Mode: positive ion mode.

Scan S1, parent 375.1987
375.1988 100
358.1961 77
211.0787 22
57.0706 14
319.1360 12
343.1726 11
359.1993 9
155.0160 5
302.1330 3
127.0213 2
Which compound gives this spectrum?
Formula: undetermined. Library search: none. Retention time: 6.4 min.

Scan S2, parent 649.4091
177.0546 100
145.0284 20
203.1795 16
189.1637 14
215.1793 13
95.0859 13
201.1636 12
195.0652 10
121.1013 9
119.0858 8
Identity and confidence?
By mass alone: 119.0858 C9H11+, 95.0859 C7H11+. Formula: undetermined. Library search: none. Retention time: 6.7 min.

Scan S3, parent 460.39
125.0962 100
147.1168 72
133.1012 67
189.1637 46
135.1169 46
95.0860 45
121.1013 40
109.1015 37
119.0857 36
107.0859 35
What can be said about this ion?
By mass alone: 147.1168 C11H15+, 135.1169 C10H15+, 133.1012 C10H13+, 125.0962 C8H13O+, 119.0857 C9H11+, 109.1015 C8H13+, 107.0859 C8H11+, 95.0860 C7H11+. Formula: undetermined. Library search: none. Retention time: 6.5 min.

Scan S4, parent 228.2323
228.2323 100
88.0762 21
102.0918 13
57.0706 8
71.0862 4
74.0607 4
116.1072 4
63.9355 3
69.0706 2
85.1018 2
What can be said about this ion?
By mass alone: 116.1072 C6H14NO+, 102.0918 C5H12NO+, 88.0762 C4H10NO+, 85.1018 C6H13+, 74.0607 C3H8NO+, 71.0862 C5H11+, 69.0706 C5H9+. Formula: undetermined. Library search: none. Retention time: 6.3 min.

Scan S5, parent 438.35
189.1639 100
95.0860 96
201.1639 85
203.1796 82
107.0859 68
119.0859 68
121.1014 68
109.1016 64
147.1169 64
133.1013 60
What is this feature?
By mass alone: 147.1169 C11H15+, 133.1013 C10H13+, 119.0859 C9H11+, 109.1016 C8H13+, 107.0859 C8H11+, 95.0860 C7H11+. Formula: undetermined. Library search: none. Retention time: 6.5 min.

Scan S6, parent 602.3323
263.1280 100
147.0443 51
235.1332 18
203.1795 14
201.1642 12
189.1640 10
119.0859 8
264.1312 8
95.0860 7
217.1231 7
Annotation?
By mass alone: 119.0859 C9H11+, 95.0860 C7H11+. Formula: undetermined. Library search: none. Retention time: 6.6 min.

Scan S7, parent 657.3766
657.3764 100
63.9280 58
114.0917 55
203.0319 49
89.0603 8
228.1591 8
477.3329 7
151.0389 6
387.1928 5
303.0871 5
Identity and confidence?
By mass alone: 114.0917 C6H12NO+, 89.0603 C4H9O2+. Formula: undetermined. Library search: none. Retention time: 6.4 min.

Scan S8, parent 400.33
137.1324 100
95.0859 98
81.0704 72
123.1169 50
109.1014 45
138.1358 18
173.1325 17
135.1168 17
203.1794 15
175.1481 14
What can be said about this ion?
Ion formula probably C27H43O2+. The selected precursor is its M+1 isotope peak. Retention time: 6.5 min.

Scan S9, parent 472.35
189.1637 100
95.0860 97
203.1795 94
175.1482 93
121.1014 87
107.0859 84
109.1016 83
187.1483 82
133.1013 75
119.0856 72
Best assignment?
Likely formula C30H46O4 ([M+H]+, ion C30H47O4+). The selected precursor is its M+1 isotope peak. Retention time: 6.6 min.

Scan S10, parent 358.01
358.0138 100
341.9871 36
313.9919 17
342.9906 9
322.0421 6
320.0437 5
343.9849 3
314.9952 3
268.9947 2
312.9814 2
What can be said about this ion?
Likely inorganic or metal-containing ion. Retention time: 6.3 min.

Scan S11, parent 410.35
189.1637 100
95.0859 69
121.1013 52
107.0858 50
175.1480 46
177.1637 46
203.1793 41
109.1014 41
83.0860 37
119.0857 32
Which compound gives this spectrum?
Composition C29H45O+; not identified further. The selected precursor is its M+1 isotope peak. Retention time: 6.6 min.

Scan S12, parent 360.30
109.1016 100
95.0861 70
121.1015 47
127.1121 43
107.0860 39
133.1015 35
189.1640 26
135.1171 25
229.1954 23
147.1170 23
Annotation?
By mass alone: 147.1170 C11H15+, 135.1171 C10H15+, 133.1015 C10H13+, 127.1121 C8H15O+, 109.1016 C8H13+, 107.0860 C8H11+, 95.0861 C7H11+. Formula: undetermined. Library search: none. Retention time: 6.6 min.

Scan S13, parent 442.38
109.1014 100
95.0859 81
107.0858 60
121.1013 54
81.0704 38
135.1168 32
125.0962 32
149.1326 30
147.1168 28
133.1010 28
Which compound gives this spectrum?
By mass alone: 149.1326 C11H17+, 147.1168 C11H15+, 135.1168 C10H15+, 133.1010 C10H13+, 125.0962 C8H13O+, 109.1014 C8H13+, 107.0858 C8H11+, 95.0859 C7H11+, 81.0704 C6H9+. Formula: undetermined. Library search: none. Retention time: 6.5 min.

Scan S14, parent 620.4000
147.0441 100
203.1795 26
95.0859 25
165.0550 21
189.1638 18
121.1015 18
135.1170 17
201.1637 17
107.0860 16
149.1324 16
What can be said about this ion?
Ion formula probably C39H55O6+. The selected precursor is its M+1 isotope peak. Retention time: 6.4 min.

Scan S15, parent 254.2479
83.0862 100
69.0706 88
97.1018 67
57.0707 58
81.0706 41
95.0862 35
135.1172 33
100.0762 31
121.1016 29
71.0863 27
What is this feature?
By mass alone: 100.0762 C5H10NO+, 97.1018 C7H13+, 95.0862 C7H11+, 83.0862 C6H11+, 81.0706 C6H9+, 71.0863 C5H11+. Formula: undetermined. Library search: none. Retention time: 6.5 min.

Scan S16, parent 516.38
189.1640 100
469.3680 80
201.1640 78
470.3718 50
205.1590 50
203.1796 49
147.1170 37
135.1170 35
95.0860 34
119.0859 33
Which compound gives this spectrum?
By mass alone: 147.1170 C11H15+, 135.1170 C10H15+, 119.0859 C9H11+, 95.0860 C7H11+. Formula: undetermined. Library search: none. Retention time: 6.8 min.

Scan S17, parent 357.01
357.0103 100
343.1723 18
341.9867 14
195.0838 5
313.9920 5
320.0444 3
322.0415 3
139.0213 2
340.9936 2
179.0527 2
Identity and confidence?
Formula: undetermined. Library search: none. Retention time: 6.4 min.

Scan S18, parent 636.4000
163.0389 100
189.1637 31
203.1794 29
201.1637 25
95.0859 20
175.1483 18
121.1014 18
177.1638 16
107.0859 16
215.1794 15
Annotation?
By mass alone: 107.0859 C8H11+, 95.0859 C7H11+. Formula: undetermined. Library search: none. Retention time: 6.4 min.

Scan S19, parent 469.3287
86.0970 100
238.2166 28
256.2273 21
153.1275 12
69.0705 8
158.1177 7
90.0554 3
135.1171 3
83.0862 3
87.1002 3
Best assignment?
By mass alone: 158.1177 C8H16NO2+, 153.1275 C10H17O+, 86.0970 C5H12N+, 69.0705 C5H9+. Commonly read as 86.0970 (leucine or isoleucine immonium), though other structures fit. Formula: undetermined. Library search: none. Retention time: 6.5 min.

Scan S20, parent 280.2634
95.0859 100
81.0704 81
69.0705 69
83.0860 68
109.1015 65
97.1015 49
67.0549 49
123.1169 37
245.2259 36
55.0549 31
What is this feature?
By mass alone: 123.1169 C9H15+, 109.1015 C8H13+, 97.1015 C7H13+, 95.0859 C7H11+, 83.0860 C6H11+, 81.0704 C6H9+, 69.0705 C5H9+, 67.0549 C5H7+, 55.0549 C4H7+. Formula: undetermined. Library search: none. Retention time: 6.7 min.

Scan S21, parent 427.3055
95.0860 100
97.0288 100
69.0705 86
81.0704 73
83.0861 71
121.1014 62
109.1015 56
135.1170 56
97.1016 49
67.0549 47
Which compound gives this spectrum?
By mass alone: 135.1170 C10H15+, 109.1015 C8H13+, 97.1016 C7H13+, 97.0288 C5H5O2+, 95.0860 C7H11+, 83.0861 C6H11+, 81.0704 C6H9+, 69.0705 C5H9+, 67.0549 C5H7+. Formula: undetermined. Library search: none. Retention time: 6.4 min.

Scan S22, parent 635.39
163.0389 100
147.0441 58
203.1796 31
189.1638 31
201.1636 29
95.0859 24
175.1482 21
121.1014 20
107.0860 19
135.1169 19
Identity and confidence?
By mass alone: 135.1169 C10H15+, 107.0860 C8H11+, 95.0859 C7H11+. Formula: undetermined. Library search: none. Retention time: 6.4 min.

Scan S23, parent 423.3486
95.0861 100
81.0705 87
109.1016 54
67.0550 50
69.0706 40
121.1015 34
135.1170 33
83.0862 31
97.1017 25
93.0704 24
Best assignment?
By mass alone: 135.1170 C10H15+, 109.1016 C8H13+, 97.1017 C7H13+, 95.0861 C7H11+, 93.0704 C7H9+, 83.0862 C6H11+, 81.0705 C6H9+, 69.0706 C5H9+. Formula: undetermined. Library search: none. Retention time: 6.3 min.

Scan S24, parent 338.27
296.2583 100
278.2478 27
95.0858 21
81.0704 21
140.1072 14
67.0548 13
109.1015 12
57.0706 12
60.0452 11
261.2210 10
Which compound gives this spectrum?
By mass alone: 140.1072 C8H14NO+, 109.1015 C8H13+, 95.0858 C7H11+, 81.0704 C6H9+, 67.0548 C5H7+. Formula: undetermined. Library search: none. Retention time: 6.3 min.

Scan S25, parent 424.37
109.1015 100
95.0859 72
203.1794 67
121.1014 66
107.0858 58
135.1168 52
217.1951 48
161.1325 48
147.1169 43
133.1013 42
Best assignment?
By mass alone: 161.1325 C12H17+, 147.1169 C11H15+, 135.1168 C10H15+, 133.1013 C10H13+, 109.1015 C8H13+, 107.0858 C8H11+, 95.0859 C7H11+. Formula: undetermined. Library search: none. Retention time: 6.6 min.

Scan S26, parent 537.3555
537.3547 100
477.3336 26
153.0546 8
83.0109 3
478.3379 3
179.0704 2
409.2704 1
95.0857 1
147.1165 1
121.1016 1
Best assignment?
By mass alone: 153.0546 C8H9O3+. Formula: undetermined. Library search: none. Retention time: 6.4 min.

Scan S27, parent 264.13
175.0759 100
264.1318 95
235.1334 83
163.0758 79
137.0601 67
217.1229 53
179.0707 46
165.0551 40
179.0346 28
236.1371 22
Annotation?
Likely calcium adduct ion: CaC10H26NO2S+. Retention time: 6.6 min.

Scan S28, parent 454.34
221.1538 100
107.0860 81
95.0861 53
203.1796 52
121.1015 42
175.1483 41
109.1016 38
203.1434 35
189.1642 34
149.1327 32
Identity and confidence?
Composition C30H45O3+; not identified further. The selected precursor is its M+1 isotope peak. Retention time: 6.6 min.

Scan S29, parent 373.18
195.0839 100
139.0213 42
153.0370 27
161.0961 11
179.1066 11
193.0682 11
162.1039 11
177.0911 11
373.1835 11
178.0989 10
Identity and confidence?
Formula: undetermined. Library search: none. Retention time: 6.4 min.

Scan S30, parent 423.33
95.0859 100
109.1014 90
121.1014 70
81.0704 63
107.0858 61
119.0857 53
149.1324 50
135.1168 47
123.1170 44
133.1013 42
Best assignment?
By mass alone: 149.1324 C11H17+, 135.1168 C10H15+, 133.1013 C10H13+, 123.1170 C9H15+, 119.0857 C9H11+, 109.1014 C8H13+, 107.0858 C8H11+, 95.0859 C7H11+, 81.0704 C6H9+. Formula: undetermined. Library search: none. Retention time: 6.7 min.

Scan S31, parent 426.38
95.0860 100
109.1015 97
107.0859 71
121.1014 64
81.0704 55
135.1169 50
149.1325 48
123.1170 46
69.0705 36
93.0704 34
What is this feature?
Ion formula probably C30H49O+. The selected precursor is its M+1 isotope peak. Retention time: 6.5 min.

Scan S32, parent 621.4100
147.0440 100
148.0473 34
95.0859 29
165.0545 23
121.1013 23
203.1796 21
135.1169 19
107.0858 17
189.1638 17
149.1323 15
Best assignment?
By mass alone: 149.1323 C11H17+, 135.1169 C10H15+, 107.0858 C8H11+, 95.0859 C7H11+. Formula: undetermined. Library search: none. Retention time: 6.4 min.

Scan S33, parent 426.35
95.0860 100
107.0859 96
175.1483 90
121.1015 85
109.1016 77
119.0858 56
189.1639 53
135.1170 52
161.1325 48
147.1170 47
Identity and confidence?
By mass alone: 161.1325 C12H17+, 147.1170 C11H15+, 135.1170 C10H15+, 119.0858 C9H11+, 109.1016 C8H13+, 107.0859 C8H11+, 95.0860 C7H11+. Formula: undetermined. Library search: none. Retention time: 6.6 min.

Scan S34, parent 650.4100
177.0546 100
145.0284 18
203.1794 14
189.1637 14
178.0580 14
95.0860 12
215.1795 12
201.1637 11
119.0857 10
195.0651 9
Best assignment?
By mass alone: 119.0857 C9H11+, 95.0860 C7H11+. Formula: undetermined. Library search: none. Retention time: 6.7 min.

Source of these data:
Organism or sample type: Euphorbiaceae
Instrument: Q-Exactive Plus
Study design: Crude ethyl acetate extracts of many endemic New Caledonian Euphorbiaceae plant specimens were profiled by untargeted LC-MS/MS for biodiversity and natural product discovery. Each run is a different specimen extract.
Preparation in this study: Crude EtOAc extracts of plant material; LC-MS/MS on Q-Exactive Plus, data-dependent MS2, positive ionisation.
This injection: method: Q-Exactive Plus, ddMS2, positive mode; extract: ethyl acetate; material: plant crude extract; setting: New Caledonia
Title: New Caledonian Euphorbiaceae part2
Accession: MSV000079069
